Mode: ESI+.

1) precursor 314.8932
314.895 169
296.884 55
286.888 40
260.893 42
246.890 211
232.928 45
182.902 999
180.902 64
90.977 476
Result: Likely inorganic or metal-containing ion. Estimated probability 0.65. RT 35 s.

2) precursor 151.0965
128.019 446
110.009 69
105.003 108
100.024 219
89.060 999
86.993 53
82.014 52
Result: Likely Triethylene glycol, OCCOCCOCCO (C6H14O4, [M+H]+). Likely class: Organooxygen compounds. Estimated probability 0.80. RT 41 s.
Peaks:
89.060 C4H9O2+ (piece *CCOCCO)
Candidates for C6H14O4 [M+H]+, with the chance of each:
Triethylene glycol, OCCOCCOCCO 80%
none of these 20%

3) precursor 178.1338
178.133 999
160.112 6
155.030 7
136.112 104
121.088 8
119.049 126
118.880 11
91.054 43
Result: Tentative composition C10H16N3+. Estimated probability 0.85. RT 43 s.
Peaks:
178.133 C10H16N3+ (precursor)
136.112 C9H14N+ (CH2N2 lost)
91.054 C7H7+ (C3H9N3 lost)

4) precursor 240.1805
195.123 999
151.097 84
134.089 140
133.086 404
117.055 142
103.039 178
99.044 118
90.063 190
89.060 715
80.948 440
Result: [M+NH4]+ of C10H22O5; best candidate, uncertain: 3,6,9,12-Tetraoxatetradecan-1-ol, CCOCCOCCOCCOCCO. Likely class: Organooxygen compounds. Estimated probability 0.70. RT 43 s.
Peaks:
195.123 C8H19O5+ (C2H7N lost)
151.097 C6H15O4+ (C4H11NO lost)
117.055 C5H9O3+
103.039 C4H7O3+
99.044 C5H7O2+
89.060 C4H9O2+
Candidates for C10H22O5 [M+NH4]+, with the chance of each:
3,6,9,12-Tetraoxatetradecan-1-ol, CCOCCOCCOCCOCCO 70%
none of these 30%

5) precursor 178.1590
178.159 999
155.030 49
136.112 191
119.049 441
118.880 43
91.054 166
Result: Ion C12H20N+, likely [M+H]+ of C12H19N; structure open. RT 46 s.

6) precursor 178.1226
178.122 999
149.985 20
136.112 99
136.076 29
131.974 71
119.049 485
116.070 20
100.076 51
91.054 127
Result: Ion C11H16NO+, likely [M+H]+ of C11H15NO; structure open. This scan alone may not settle the call. Estimated probability 0.91. RT 75 s.
Peaks:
178.122 C11H16NO+ (precursor)
136.112 C9H14N+ (C2H2O lost)
136.076 C8H10NO+ (C3H6 lost)
119.049 C8H7O+ (C3H9N lost)
100.076 C5H10NO+ (C6H6 lost)
91.054 C7H7+ (C4H9NO lost)

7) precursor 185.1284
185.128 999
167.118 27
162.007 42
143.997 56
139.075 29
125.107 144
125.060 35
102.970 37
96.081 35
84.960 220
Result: Tentative composition C9H17N2O2+. This spectrum alone may not be enough to confirm it. RT 83 s.

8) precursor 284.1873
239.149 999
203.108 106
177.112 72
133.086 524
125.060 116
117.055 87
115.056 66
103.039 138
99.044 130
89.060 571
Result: Small ions: 133.086 C6H13O3+, 125.060 C7H9O2+, 117.055 C5H9O3+, 103.039 C4H7O3+, 99.044 C5H7O2+, 89.060 C4H9O2+. Often a marker: 133.086 (polyethylene glycol unit), 89.060 (polyethylene glycol unit); isomers are possible. Formula: undetermined. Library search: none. RT 117 s.

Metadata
Source given for the study: environmental samples
Instrument: Q Exactive
Study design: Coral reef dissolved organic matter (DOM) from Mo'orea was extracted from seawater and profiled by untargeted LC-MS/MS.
Method: Q Exactive LC-MS/MS, PPL extract
Material: seawater DOM (PPL extract)
Setting: coral reef, Mo'orea
Dataset: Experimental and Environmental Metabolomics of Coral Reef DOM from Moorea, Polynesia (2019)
